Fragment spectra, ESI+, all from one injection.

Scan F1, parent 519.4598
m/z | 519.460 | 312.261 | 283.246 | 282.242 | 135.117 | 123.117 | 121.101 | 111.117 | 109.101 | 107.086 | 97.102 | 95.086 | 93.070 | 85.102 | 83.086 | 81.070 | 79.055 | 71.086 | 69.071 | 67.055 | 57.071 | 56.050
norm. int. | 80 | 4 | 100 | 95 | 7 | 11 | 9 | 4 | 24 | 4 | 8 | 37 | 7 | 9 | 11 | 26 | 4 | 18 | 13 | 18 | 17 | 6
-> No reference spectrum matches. No formula scored well. By mass alone: 135.117 C10H15+, 123.117 C9H15+, 121.101 C9H13+, 109.101 C8H13+, 97.102 C7H13+, 95.086 C7H11+, 93.070 C7H9+, 85.102 C6H13+, 83.086 C6H11+, 81.070 C6H9+, 71.086 C5H11+, 69.071 C5H9+. Retention 19.0 min.

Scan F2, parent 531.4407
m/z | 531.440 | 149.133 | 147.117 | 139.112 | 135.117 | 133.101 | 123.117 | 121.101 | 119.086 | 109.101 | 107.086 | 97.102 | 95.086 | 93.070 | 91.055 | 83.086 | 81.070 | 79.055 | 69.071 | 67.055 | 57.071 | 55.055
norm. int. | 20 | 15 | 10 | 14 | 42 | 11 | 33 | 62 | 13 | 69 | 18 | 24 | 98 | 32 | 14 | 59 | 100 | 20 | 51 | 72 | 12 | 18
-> Best ion formula, uncertain: C34H59O4+. Retention 18.7 min.
Peak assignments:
m/z 55.055 C4H7+
m/z 57.071 C4H9+
m/z 67.055 C5H7+
m/z 69.071 C5H9+
m/z 79.055 C6H7+
m/z 81.070 C6H9+
m/z 83.086 C6H11+
m/z 91.055 C7H7+
m/z 93.070 C7H9+
m/z 95.086 C7H11+
m/z 97.102 C7H13+
m/z 107.086 C8H11+
m/z 109.101 C8H13+
m/z 119.086 C9H11+
m/z 121.101 C9H13+
m/z 123.117 C9H15+
m/z 133.101 C10H13+
m/z 135.117 C10H15+
m/z 139.112 C9H15O+
m/z 147.117 C11H15+
m/z 149.133 C11H17+
m/z 531.440 C34H59O4+ (precursor)

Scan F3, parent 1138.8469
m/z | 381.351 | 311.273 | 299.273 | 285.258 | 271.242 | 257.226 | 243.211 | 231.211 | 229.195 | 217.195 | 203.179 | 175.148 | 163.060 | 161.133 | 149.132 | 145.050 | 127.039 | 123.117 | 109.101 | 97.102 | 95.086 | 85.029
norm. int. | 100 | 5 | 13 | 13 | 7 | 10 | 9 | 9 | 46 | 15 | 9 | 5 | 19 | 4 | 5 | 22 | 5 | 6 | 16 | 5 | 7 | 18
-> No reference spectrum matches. No formula scored well. By mass alone: 149.132 C11H17+, 127.039 C6H7O3+, 123.117 C9H15+, 109.101 C8H13+, 95.086 C7H11+, 85.029 C4H5O2+. Retention 18.4 min.

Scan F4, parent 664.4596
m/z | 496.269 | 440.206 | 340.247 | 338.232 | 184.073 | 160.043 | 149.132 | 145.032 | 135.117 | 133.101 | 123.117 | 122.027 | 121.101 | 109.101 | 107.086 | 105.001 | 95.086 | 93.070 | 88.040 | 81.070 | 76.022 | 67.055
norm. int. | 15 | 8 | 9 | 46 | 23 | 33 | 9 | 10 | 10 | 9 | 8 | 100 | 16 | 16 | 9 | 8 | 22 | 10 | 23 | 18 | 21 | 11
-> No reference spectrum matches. No formula scored well. By mass alone: 149.132 C11H17+, 135.117 C10H15+, 133.101 C10H13+, 123.117 C9H15+, 121.101 C9H13+, 109.101 C8H13+, 107.086 C8H11+, 95.086 C7H11+, 93.070 C7H9+, 88.040 C3H6NO2+, 81.070 C6H9+. Retention 19.2 min.

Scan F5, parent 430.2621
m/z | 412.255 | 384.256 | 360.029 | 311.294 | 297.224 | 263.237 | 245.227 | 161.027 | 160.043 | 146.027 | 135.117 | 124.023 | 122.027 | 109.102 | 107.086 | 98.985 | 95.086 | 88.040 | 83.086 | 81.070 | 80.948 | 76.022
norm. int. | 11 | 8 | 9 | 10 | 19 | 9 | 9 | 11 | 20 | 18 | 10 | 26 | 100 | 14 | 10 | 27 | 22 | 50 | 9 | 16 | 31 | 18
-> Best ion formula, uncertain: C22H40NO5S+. Retention 19.1 min.
Peak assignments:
m/z 76.022 C2H6NS+
m/z 81.070 C6H9+
m/z 83.086 C6H11+
m/z 88.040 C3H6NO2+
m/z 95.086 C7H11+
m/z 107.086 C8H11+
m/z 109.102 C8H13+
m/z 122.027 C3H8NO2S+
m/z 135.117 C10H15+
m/z 146.027 C5H8NO2S+
m/z 160.043 C6H10NO2S+
m/z 161.027 C6H9O3S+
m/z 245.227 C18H29+ loss of C4H11NO5S
m/z 263.237 C18H31O+ loss of C4H9NO4S

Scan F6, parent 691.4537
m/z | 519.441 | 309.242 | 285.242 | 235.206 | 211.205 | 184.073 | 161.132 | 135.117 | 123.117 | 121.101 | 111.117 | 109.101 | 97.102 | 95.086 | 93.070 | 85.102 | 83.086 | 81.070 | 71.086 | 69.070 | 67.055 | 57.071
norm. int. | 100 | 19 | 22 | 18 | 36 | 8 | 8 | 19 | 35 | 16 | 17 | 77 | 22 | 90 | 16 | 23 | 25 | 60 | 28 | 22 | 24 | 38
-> Best ion formula, uncertain: C36H68O10P+. Another ion of the same compound would help confirm this. Retention 18.9 min.
Peak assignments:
m/z 57.071 C4H9+
m/z 67.055 C5H7+
m/z 69.070 C5H9+
m/z 71.086 C5H11+
m/z 81.070 C6H9+
m/z 83.086 C6H11+
m/z 85.102 C6H13+
m/z 93.070 C7H9+
m/z 95.086 C7H11+
m/z 97.102 C7H13+
m/z 109.101 C8H13+
m/z 111.117 C8H15+
m/z 121.101 C9H13+
m/z 123.117 C9H15+
m/z 135.117 C10H15+
m/z 161.132 C12H17+
m/z 211.205 C14H27O+
m/z 235.206 C16H27O+
m/z 309.242 C19H33O3+
m/z 519.441 C33H59O4+ loss of C3H9O6P

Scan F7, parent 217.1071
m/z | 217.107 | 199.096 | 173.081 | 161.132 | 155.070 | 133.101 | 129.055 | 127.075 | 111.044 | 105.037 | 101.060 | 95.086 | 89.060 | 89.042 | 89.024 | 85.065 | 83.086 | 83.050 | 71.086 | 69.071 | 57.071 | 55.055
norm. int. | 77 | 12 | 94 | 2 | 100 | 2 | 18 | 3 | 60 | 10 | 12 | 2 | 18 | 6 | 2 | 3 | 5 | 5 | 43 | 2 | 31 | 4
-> [M+H]+ of C10H16O5; a weak lead is Lactone G (AA-DEG), O=C1CCCCC(=O)OCCOCCO1 or something close to it. Retention 19.0 min.
Peak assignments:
m/z 57.071 C4H9+ loss of C6H8O5
m/z 71.086 C5H11+ loss of C5H6O5
m/z 83.050 C5H7O+ loss of C5H10O4
m/z 83.086 C6H11+ loss of C4H6O5
m/z 89.060 C4H9O2+ loss of C6H8O3
m/z 101.060 C5H9O2+ loss of C5H8O3
m/z 111.044 C6H7O2+ loss of C4H10O3
m/z 129.055 C6H9O3+ loss of C4H8O2
m/z 155.070 C8H11O3+ loss of C2H6O2
m/z 173.081 C8H13O4+ loss of C2H4O
m/z 199.096 C10H15O4+ loss of H2O
m/z 217.107 C10H17O5+ (precursor)
Possible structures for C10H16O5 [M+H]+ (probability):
Lactone G (AA-DEG), O=C1CCCCC(=O)OCCOCCO1: 0.30
not listed: 0.70

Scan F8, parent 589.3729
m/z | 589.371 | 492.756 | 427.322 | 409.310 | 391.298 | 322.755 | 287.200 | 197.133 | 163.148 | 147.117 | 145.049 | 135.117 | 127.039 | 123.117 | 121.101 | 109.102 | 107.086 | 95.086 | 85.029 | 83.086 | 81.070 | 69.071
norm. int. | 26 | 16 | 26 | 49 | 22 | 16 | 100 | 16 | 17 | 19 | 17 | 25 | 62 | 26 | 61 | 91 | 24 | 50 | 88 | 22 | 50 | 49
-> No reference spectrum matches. No formula scored well. Neutral losses: C6H10O5 to 427.322, C6H12O6 to 409.310. By mass alone: 163.148 C12H19+, 147.117 C11H15+, 127.039 C6H7O3+, 123.117 C9H15+, 121.101 C9H13+, 109.102 C8H13+, 107.086 C8H11+, 95.086 C7H11+, 85.029 C4H5O2+, 83.086 C6H11+, 81.070 C6H9+, 69.071 C5H9+. Retention 18.4 min.

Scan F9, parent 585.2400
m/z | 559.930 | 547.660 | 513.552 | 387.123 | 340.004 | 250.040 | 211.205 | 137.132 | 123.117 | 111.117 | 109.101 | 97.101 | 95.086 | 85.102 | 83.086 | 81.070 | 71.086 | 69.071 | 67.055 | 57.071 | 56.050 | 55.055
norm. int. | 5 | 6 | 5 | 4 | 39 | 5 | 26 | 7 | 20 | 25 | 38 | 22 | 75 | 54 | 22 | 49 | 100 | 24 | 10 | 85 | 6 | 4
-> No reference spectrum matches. No formula scored well. By mass alone: 137.132 C10H17+, 123.117 C9H15+, 111.117 C8H15+, 109.101 C8H13+, 97.101 C7H13+, 95.086 C7H11+, 85.102 C6H13+, 83.086 C6H11+, 81.070 C6H9+. Retention 19.0 min.

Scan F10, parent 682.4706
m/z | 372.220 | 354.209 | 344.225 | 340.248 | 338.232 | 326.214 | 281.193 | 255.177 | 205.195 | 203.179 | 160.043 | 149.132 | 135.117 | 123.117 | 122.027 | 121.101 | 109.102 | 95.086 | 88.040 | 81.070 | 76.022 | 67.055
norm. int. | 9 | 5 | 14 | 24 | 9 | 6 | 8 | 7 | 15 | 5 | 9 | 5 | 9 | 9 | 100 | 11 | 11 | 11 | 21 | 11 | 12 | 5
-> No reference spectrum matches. No formula scored well. By mass alone: 149.132 C11H17+, 135.117 C10H15+, 123.117 C9H15+, 121.101 C9H13+, 109.102 C8H13+, 95.086 C7H11+, 88.040 C3H6NO2+, 81.070 C6H9+. Retention 19.1 min.

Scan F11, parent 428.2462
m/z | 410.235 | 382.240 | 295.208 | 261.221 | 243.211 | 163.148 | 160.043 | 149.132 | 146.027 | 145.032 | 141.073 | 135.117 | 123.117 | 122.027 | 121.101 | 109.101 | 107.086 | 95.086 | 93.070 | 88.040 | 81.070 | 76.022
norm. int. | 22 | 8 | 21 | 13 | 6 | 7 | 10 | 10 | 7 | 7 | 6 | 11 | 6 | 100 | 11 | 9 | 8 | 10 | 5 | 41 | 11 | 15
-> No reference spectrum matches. Candidate ion formulas, none certain: C22H38NO5S+ 0.75. If right, neutral C22H37NO5S, [M+H]+. Under C22H38NO5S+: peaks explained: 261.221 C18H29O+, 243.211 C18H27+, 163.148 C12H19+, 160.043 C6H10NO2S+, 149.132 C11H17+, 146.027 C5H8NO2S+, 145.032 C6H9O2S+, 141.073 C8H13S+, 135.117 C10H15+, 123.117 C9H15+, 122.027 C3H8NO2S+, 121.101 C9H13+, 109.101 C8H13+, 107.086 C8H11+, 95.086 C7H11+, 93.070 C7H9+, 88.040 C3H6NO2+, 81.070 C6H9+, 76.022 C2H6NS+. Retention 19.1 min.

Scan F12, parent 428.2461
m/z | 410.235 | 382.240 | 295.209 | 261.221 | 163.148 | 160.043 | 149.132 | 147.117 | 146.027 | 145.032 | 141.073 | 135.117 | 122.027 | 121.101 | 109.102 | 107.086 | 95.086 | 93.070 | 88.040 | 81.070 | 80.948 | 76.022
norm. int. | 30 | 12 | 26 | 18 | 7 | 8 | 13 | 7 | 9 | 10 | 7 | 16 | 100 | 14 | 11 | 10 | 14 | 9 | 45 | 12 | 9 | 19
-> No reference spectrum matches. No formula scored well. By mass alone: 149.132 C11H17+, 147.117 C11H15+, 135.117 C10H15+, 121.101 C9H13+, 109.102 C8H13+, 107.086 C8H11+, 95.086 C7H11+, 93.070 C7H9+, 88.040 C3H6NO2+, 81.070 C6H9+. Retention 18.4 min.

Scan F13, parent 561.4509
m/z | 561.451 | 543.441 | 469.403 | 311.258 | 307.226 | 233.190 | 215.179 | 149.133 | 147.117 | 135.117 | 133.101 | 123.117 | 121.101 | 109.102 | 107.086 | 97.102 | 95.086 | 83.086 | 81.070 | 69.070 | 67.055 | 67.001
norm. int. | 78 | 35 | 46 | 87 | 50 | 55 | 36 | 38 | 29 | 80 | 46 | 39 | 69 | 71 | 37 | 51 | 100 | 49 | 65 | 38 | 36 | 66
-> Best ion formula, uncertain: C35H61O5+. Retention 18.6 min.
Peak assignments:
m/z 67.055 C5H7+
m/z 69.070 C5H9+
m/z 81.070 C6H9+
m/z 83.086 C6H11+
m/z 95.086 C7H11+
m/z 97.102 C7H13+
m/z 107.086 C8H11+
m/z 109.102 C8H13+
m/z 121.101 C9H13+
m/z 123.117 C9H15+
m/z 133.101 C10H13+
m/z 135.117 C10H15+
m/z 147.117 C11H15+
m/z 149.133 C11H17+
m/z 215.179 C16H23+
m/z 233.190 C16H25O+
m/z 311.258 C19H35O3+
m/z 543.441 C35H59O4+ loss of H2O
m/z 561.451 C35H61O5+ (precursor)

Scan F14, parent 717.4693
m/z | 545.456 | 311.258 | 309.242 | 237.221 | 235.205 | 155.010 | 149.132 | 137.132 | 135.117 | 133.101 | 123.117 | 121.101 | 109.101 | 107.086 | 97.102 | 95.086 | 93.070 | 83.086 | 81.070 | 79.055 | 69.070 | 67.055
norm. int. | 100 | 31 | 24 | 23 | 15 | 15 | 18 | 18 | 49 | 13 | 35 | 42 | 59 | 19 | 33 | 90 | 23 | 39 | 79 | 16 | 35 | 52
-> Best ion formula, uncertain: C38H70O10P+. Retention 19.1 min.
Peak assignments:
m/z 67.055 C5H7+
m/z 69.070 C5H9+
m/z 79.055 C6H7+
m/z 81.070 C6H9+
m/z 83.086 C6H11+
m/z 93.070 C7H9+
m/z 95.086 C7H11+
m/z 97.102 C7H13+
m/z 107.086 C8H11+
m/z 109.101 C8H13+
m/z 121.101 C9H13+
m/z 123.117 C9H15+
m/z 133.101 C10H13+
m/z 135.117 C10H15+
m/z 137.132 C10H17+
m/z 149.132 C11H17+
m/z 155.010 C3H8O5P+
m/z 235.205 C16H27O+
m/z 237.221 C16H29O+
m/z 545.456 C35H61O4+ loss of C3H9O6P

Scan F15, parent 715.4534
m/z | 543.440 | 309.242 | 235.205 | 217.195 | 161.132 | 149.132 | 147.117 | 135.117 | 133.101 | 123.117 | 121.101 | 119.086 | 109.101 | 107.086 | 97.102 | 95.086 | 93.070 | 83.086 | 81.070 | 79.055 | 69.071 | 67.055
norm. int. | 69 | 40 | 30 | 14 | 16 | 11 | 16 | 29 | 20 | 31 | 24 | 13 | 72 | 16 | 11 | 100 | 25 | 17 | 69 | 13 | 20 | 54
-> Best ion formula, uncertain: C38H68O10P+. Another ion of the same compound would help confirm this. Retention 18.4 min.
Peak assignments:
m/z 67.055 C5H7+
m/z 69.071 C5H9+
m/z 79.055 C6H7+
m/z 81.070 C6H9+
m/z 83.086 C6H11+
m/z 93.070 C7H9+
m/z 95.086 C7H11+
m/z 97.102 C7H13+
m/z 107.086 C8H11+
m/z 109.101 C8H13+
m/z 119.086 C9H11+
m/z 121.101 C9H13+
m/z 123.117 C9H15+
m/z 133.101 C10H13+
m/z 135.117 C10H15+
m/z 147.117 C11H15+
m/z 149.132 C11H17+
m/z 161.132 C12H17+
m/z 217.195 C16H25+
m/z 235.205 C16H27O+
m/z 543.440 C35H59O4+ loss of C3H9O6P

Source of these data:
Organism listed for the study: Bathymodiolus antarcticus|1684310
Acquired on: Q Exactive
Preparation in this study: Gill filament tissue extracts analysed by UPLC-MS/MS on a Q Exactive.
Material: gill filament
Project: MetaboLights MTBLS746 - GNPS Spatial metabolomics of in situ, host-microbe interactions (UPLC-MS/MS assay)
